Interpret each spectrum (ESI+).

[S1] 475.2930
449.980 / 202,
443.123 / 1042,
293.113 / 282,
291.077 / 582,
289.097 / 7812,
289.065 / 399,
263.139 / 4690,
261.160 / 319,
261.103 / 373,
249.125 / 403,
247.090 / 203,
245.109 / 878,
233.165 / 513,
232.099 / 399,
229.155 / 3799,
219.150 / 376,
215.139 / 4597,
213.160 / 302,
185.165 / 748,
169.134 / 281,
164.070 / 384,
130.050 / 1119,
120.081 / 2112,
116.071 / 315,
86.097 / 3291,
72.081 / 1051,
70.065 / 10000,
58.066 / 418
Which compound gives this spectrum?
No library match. No formula scored well. Low-mass fragments fit 130.050 C5H8NO3+, 120.081 C8H10N+, 86.097 C5H12N+, 72.081 C4H10N+, 70.065 C4H8N+. Often a marker: 120.081 (phenylalanine immonium), 86.097 (leucine or isoleucine immonium), 70.065 (proline immonium); isomers are possible. tR 195 s.

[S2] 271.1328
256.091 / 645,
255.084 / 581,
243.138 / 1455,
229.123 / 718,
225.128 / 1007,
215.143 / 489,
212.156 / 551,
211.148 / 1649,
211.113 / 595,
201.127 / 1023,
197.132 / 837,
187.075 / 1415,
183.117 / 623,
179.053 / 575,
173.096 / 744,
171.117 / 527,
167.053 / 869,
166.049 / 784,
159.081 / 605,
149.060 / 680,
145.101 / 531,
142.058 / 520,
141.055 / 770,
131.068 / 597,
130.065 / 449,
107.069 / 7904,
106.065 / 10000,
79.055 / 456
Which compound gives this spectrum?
Ion formula probably C17H19O3+. tR 208 s.

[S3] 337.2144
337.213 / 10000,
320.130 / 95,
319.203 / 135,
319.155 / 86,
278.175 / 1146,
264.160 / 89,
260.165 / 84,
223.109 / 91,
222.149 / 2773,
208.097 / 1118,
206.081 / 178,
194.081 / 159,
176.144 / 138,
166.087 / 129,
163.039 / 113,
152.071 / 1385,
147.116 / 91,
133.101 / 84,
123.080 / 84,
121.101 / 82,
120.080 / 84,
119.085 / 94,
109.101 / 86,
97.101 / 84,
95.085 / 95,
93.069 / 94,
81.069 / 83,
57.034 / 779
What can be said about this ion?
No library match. No formula scored well. Low-mass fragments fit 57.034 C3H5O+. tR 211 s.

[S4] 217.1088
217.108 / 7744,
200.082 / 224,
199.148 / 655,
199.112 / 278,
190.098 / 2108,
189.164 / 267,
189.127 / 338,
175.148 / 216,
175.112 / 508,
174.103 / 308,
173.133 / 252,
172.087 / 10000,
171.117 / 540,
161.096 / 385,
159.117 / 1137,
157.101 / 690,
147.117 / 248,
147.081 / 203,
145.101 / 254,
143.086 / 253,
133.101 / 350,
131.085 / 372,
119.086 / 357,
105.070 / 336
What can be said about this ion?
Ion C11H13N4O+, likely [M+H]+ of C11H12N4O; structure open. tR 207 s.

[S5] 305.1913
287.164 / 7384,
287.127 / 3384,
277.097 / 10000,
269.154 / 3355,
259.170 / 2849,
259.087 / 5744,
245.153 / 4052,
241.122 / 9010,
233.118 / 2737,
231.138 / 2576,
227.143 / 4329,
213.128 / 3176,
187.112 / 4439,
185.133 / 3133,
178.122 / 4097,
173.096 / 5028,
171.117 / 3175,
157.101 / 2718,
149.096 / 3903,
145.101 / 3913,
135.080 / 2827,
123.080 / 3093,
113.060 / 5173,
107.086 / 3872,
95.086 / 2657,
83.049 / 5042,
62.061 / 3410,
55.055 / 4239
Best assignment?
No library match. No formula scored well. Mass differences fit C6H6 to 227.143. Low-mass fragments fit 171.117 C13H15+, 149.096 C10H13O+, 135.080 C9H11O+, 123.080 C8H11O+, 107.086 C8H11+, 83.049 C5H7O+, 62.061 C2H8NO+, 55.055 C4H7+. tR 198 s.

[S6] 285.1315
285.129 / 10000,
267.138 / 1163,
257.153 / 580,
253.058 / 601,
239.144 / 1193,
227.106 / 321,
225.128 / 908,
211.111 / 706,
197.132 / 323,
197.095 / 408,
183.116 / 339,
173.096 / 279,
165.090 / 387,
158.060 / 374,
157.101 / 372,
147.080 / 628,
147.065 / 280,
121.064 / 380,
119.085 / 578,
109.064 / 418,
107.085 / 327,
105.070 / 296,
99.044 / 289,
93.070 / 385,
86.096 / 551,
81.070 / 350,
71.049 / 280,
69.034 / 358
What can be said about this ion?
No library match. No formula scored well. Low-mass fragments fit 157.101 C12H13+, 147.080 C10H11O+, 119.085 C9H11+, 109.064 C7H9O+, 93.070 C7H9+, 86.096 C5H12N+, 81.070 C6H9+, 69.034 C4H5O+. Often a marker: 86.096 (leucine or isoleucine immonium); isomers are possible. tR 190 s.

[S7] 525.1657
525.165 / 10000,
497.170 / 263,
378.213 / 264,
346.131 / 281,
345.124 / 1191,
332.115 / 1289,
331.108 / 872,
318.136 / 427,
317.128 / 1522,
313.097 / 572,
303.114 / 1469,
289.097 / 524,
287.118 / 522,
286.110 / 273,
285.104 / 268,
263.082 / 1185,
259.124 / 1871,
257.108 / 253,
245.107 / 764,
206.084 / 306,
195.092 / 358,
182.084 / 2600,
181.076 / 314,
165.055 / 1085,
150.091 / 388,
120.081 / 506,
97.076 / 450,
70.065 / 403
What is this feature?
Ion formula probably C30H25N2O7+. tR 197 s.

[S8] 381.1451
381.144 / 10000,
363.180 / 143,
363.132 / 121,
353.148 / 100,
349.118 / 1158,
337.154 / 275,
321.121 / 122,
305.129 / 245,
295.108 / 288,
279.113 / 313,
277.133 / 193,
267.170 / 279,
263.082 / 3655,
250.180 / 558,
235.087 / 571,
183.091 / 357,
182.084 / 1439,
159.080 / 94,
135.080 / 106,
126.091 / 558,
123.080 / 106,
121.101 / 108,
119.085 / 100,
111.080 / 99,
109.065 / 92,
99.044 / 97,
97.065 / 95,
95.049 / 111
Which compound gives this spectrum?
Ion C21H21N2O5+, likely [M+H]+ of C21H20N2O5; structure open. tR 202 s.
Possible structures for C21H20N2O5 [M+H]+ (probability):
  14% COC(=O)C1=COC(C)C(C(=O)O)C1Cc1nccc2c1[nH]c1ccccc12 (in silico)
  86% none of these

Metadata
Source given for the study: environmental samples
MS platform: Q Exactive
Study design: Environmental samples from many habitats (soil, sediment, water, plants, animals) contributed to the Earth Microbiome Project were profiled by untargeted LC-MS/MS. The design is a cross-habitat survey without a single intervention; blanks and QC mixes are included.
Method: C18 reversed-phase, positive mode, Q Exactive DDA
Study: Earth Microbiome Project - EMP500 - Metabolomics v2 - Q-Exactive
